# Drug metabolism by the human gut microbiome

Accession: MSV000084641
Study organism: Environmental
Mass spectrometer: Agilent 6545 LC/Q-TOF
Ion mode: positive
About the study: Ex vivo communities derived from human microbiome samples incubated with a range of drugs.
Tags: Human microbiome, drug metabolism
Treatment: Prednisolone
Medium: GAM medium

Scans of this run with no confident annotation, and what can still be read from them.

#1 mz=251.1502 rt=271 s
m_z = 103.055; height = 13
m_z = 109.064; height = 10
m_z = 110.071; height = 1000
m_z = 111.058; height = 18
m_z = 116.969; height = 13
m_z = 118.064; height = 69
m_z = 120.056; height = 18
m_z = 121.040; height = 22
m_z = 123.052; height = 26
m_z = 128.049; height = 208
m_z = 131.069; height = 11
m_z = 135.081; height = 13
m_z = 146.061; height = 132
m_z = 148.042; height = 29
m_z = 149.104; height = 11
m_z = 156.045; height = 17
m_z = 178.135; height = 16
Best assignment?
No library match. Formula candidates: C12H19N4O2+, score 0.63. Under C12H19N4O2+: fragment formulas: 146.061 C9H8NO+, 128.049 C9H6N+, 118.064 C8H8N+, 110.071 C5H8N3+.

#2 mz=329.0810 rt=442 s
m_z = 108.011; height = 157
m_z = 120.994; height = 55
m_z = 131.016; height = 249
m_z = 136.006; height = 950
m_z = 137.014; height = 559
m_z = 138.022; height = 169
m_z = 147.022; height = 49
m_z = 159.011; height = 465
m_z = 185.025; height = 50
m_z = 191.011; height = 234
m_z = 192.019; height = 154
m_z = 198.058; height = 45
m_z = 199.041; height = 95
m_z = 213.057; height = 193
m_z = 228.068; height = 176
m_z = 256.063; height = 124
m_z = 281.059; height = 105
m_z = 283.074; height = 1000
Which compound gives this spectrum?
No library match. Formula candidates: C13H17N2O6S+, score 0.59. Top candidate: [M+H]+ of C13H16N2O6S. Under C13H17N2O6S+: peaks explained: 283.074 C12H15N2O4S+, 281.059 C12H13N2O4S+, 256.063 C11H14NO4S+, 228.068 C10H14NO3S+, 213.057 C10H13O3S+, 199.041 C9H11O3S+, 198.058 C9H12NO2S+, 191.011 C5H7N2O4S+, 185.025 C8H9O3S+, 159.011 C6H7O3S+, 138.022 C3H8NO3S+, 136.006 C3H6NO3S+, 131.016 C5H7O2S+, 120.994 C3H5O3S+, 108.011 C2H6NO2S+. Neutral losses: CH2O2 to 283.074.

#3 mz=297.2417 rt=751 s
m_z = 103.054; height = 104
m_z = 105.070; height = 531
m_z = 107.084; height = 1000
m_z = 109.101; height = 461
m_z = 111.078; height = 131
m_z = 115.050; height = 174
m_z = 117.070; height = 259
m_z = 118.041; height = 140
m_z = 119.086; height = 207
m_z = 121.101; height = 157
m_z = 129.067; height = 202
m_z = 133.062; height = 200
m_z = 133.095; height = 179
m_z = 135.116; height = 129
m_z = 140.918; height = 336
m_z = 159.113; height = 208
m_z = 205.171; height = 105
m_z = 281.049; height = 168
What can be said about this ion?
Best ion formula, uncertain: C18H33O3+.
Peak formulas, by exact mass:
- m/z 135.116 C10H15+
- m/z 121.101 C9H13+
- m/z 119.086 C9H11+
- m/z 117.070 C9H9+
- m/z 109.101 C8H13+
- m/z 107.084 C8H11+
- m/z 105.070 C8H9+
- m/z 103.054 C8H7+
